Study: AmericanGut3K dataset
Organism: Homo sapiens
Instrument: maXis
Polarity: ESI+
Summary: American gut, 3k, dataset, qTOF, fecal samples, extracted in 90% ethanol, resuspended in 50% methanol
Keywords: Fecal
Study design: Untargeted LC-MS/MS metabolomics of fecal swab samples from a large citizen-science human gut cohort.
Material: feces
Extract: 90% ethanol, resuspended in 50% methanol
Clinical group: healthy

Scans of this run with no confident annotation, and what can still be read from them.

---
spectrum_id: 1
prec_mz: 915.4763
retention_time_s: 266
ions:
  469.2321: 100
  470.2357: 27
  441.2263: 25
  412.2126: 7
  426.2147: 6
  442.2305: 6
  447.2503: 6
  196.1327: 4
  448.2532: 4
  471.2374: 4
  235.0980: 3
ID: [2M+Na]+ of C25H30N6O2; best candidate, uncertain: CCCCC(=O)NC1(C(=O)NCc2ccc(-c3ccccc3-c3nn[nH]n3)cc2)CCCC1. Another ion of the same compound would help confirm this. Estimated probability 0.58.
Peak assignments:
  196.1327 C11H18NO2+
  412.2126 C25H26N5O+

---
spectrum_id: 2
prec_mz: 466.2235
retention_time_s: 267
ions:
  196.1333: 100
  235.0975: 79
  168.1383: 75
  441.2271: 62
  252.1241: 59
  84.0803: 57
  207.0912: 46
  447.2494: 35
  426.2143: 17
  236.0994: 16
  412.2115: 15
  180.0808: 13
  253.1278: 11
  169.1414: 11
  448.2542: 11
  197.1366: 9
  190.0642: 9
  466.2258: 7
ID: Best ion formula, uncertain: C28H28N5O2+. Estimated probability 0.59.
Peak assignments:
  84.0803 C5H10N+
  168.1383 C10H18NO+
  180.0808 C13H10N+
  190.0642 C14H8N+
  196.1333 C11H18NO2+
  207.0912 C14H11N2+
  235.0975 C14H11N4+
  252.1241 C14H14N5+
  412.2115 C25H26N5O+ loss of C3H2O
  466.2258 precursor

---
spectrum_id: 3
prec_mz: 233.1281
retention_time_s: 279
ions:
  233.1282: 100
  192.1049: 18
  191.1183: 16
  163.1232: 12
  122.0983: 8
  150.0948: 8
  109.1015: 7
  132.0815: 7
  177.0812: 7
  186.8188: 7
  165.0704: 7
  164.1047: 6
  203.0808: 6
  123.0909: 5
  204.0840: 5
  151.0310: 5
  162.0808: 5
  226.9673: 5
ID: Best ion formula, uncertain: C13H17N2O2+.

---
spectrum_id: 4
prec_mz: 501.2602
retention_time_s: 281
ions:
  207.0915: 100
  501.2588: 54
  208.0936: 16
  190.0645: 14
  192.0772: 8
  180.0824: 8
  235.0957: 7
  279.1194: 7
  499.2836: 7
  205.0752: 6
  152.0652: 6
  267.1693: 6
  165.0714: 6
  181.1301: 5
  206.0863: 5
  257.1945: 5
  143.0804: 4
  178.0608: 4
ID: Best ion formula, uncertain: C28H33N6O3+. Estimated probability 0.58.
Peak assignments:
  143.0804 C6H11N2O2+
  178.0608 C8H8N3O2+
  190.0645 C14H8N+
  192.0772 C9H10N3O2+
  205.0752 C14H9N2+
  207.0915 C14H11N2+
  267.1693 C14H23N2O3+
  279.1194 C11H15N6O3+
  501.2588 precursor
Candidates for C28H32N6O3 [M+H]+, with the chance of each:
  CCCCc1nc(=O)c(CCC(=O)O)c(CCC)n1Cc1ccc(-c2ccccc2-c2nn[nH]n2)cc1 (10%)
  other (90%)

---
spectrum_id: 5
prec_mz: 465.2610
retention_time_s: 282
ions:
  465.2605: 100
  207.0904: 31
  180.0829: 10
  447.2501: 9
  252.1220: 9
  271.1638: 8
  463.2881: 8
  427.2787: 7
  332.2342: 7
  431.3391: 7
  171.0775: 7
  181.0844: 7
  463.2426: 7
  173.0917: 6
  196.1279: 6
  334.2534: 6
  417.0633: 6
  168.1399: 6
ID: Best ion formula, uncertain: C27H38NaO5+. Another ion of the same compound would help confirm this.

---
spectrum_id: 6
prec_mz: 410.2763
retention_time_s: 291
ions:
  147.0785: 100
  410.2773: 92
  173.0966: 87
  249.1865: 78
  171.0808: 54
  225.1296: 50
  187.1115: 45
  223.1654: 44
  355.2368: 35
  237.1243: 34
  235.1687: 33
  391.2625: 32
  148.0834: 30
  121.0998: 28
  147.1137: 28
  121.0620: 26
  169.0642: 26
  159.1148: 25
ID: No annotation.

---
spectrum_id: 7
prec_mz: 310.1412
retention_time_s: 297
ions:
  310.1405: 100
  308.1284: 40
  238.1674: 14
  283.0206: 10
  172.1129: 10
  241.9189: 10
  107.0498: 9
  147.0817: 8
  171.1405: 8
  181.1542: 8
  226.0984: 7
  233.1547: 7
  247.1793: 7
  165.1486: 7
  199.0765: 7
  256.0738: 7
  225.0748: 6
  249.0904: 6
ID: The ion is C17H21NNaO3+. Another ion of the same compound would help confirm this.

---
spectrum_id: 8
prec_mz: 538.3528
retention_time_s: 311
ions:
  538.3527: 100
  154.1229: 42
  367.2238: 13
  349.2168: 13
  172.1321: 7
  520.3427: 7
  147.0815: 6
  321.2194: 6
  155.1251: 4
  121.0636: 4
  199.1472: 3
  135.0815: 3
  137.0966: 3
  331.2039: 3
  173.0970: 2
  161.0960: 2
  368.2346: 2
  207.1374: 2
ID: C33H48NO5+; most likely C33H47NO5 as [M+H]+. No structure assigned. Class: Steroids and steroid derivatives. This scan alone may not settle the call. Estimated probability 0.80.
Peak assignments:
  121.0636 C8H9O+
  137.0966 C9H13O+
  154.1229 C9H16NO+
  161.0960 C11H13O+
  172.1321 C9H18NO2+
  199.1472 C15H19+
  207.1374 C13H19O2+
  321.2194 C23H29O+
  331.2039 C24H27O+
  349.2168 C24H29O2+
  520.3427 C33H46NO4+ loss of H2O
  538.3527 precursor
Candidates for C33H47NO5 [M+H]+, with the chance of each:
  CC(CCC(=O)NC(Cc1ccccc1)C(=O)O)C1CCC2C3CCC4CC(O)CCC4(C)C3CC(=O)C12C (in silico) (15%)
  other (85%)

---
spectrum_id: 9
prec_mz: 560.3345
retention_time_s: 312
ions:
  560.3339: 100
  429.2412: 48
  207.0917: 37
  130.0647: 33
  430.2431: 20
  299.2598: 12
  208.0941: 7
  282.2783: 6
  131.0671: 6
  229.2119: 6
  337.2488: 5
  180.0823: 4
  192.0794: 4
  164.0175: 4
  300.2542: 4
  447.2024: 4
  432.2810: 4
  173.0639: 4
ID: Best ion formula, uncertain: C31H42N7O3+. Estimated probability 0.58.
Peak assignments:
  130.0647 C9H8N+
  192.0794 C14H10N+
  207.0917 C14H11N2+
  229.2119 C10H25N6+
  299.2598 C21H33N+•
  337.2488 C19H33N2O3+
  560.3339 precursor
Candidates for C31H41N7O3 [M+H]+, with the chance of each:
  CCCC(C(=O)NC1CCCCN(Cc2cccc(-c3ccccc3-c3nn[nH]n3)c2)C1=O)C(CC(C)C)C(N)=O (19%)
  other (81%)

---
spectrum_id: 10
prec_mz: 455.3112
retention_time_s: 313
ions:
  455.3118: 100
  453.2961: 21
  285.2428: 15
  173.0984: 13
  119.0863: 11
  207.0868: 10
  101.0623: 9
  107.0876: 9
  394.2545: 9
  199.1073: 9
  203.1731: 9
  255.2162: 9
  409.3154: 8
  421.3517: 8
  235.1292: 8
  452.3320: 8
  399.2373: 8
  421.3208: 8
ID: The ion is C27H44NaO4+. Another ion of the same compound would help confirm this.

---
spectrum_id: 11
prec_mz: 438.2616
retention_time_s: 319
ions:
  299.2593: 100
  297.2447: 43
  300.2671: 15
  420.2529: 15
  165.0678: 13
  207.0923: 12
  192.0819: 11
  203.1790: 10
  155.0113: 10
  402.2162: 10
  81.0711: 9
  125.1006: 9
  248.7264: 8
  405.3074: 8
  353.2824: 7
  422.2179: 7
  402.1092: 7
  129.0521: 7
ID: The ion is C20H41NO7P+. This scan alone may not settle the call.

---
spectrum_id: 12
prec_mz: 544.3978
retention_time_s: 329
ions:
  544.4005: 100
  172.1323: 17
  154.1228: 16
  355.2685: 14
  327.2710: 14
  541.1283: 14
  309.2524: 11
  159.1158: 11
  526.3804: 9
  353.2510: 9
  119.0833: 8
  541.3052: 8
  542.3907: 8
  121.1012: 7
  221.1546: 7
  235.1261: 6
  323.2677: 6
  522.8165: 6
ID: Best ion formula, uncertain: C33H54NO5+. This scan alone may not settle the call.

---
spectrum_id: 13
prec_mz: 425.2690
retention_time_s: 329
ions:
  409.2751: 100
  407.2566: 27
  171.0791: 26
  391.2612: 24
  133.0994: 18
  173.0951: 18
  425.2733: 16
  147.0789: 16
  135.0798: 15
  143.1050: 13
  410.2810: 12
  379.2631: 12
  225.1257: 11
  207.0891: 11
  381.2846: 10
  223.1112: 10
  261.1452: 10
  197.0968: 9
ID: Best ion formula, uncertain: C27H37O4+.

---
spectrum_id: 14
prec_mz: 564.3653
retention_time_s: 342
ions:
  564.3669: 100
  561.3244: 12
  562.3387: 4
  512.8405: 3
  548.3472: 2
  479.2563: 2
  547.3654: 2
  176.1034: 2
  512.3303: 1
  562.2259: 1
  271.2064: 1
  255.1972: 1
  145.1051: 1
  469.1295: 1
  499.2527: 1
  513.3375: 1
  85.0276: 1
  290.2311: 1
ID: Low-mass fragments fit 85.0276 C4H5O2+.

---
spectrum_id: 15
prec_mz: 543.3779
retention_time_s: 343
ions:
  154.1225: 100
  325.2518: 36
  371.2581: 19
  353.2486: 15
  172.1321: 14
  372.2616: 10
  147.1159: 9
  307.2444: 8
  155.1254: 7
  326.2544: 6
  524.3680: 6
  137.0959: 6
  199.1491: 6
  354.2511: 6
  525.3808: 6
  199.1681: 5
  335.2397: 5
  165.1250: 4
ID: Low-mass fragments fit 154.1225 C9H16NO+, 147.1159 C11H15+, 137.0959 C9H13O+.

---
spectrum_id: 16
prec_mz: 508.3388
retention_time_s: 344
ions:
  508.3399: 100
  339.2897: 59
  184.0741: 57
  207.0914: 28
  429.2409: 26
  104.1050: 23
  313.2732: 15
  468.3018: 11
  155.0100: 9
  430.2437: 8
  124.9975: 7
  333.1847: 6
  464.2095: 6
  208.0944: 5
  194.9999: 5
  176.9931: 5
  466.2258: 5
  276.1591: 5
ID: Best ion formula, uncertain: C25H51NO7P+.

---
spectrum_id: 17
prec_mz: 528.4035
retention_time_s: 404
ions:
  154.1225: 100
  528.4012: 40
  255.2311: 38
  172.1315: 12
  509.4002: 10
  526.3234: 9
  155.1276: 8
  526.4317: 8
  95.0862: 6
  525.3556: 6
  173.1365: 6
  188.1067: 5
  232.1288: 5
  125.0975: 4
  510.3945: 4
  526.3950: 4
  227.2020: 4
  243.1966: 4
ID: Best ion formula, uncertain: C33H54NO4+. Estimated probability 0.57.
Peak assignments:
  95.0862 C7H11+
  154.1225 C9H16NO+
  188.1067 C12H14NO+
  255.2311 C16H31O2+
  510.3945 C33H52NO3+ loss of H2O
  528.4012 precursor

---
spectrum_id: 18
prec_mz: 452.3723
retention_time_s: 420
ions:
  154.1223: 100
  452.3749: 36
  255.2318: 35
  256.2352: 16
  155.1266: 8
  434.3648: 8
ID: Formula candidates: C27H50NO4+ 0.94. The first would be C27H49NO4 as [M+H]+. If C27H50NO4+: main product ions: 255.2318 C16H31O2+, 154.1223 C9H16NO+.

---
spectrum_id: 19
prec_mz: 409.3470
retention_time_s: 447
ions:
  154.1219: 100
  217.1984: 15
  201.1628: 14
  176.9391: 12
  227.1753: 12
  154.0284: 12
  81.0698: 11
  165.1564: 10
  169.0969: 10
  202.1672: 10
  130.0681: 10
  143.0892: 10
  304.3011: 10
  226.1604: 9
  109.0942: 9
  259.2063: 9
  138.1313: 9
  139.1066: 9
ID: Low-mass fragments fit 169.0969 C8H13N2O2+, 81.0698 C6H9+.

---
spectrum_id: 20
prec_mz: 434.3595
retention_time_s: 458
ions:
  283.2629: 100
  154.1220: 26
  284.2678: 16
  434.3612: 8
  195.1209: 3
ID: Best ion formula, uncertain: C25H49NNaO3+. Another ion of the same compound would help confirm this. Estimated probability 0.70.
Peak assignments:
  154.1220 C9H16NO+
  283.2629 C18H35O2+
  434.3612 precursor

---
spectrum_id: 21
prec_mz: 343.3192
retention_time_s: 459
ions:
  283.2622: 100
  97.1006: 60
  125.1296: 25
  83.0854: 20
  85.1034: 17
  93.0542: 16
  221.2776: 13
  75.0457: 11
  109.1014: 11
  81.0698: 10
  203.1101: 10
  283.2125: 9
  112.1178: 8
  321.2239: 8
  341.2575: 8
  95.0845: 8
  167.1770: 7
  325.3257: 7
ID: Tentatively the lipid MG O-18:1 (C21H42O3, [M+H]+). Estimated probability 0.53.
Peak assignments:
  81.0698 C6H9+
  83.0854 C6H11+
  93.0542 C3H9O3+
  95.0845 C7H11+
  97.1006 C7H13+
  109.1014 C8H13+
  283.2622 C18H35O2+ loss of C3H8O

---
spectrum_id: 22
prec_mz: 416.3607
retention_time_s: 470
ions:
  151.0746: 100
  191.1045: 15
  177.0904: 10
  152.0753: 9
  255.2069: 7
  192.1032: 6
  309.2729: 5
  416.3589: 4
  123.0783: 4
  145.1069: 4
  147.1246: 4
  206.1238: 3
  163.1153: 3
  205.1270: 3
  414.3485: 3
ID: Best ion formula, uncertain: C28H47O2+. The selected precursor is its M+1 isotope peak. Estimated probability 0.61.

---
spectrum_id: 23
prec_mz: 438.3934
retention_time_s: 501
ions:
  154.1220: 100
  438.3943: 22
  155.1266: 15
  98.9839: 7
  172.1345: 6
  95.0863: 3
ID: Formula candidates: C27H52NO3+ 0.34.

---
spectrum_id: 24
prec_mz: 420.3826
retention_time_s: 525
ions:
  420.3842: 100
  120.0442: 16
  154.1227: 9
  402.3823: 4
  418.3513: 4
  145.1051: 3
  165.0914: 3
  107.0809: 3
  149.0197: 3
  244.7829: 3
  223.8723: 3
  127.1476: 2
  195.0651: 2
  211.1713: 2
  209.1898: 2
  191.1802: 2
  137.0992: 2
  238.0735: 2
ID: Best ion formula, uncertain: C27H50NO2+.

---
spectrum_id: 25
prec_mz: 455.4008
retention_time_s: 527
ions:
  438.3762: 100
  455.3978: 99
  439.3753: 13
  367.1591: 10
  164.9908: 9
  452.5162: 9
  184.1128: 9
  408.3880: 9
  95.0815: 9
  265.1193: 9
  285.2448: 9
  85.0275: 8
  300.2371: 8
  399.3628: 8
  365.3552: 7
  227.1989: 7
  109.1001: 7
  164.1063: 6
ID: Best ion formula, uncertain: C30H51N2O+. This scan alone may not settle the call.
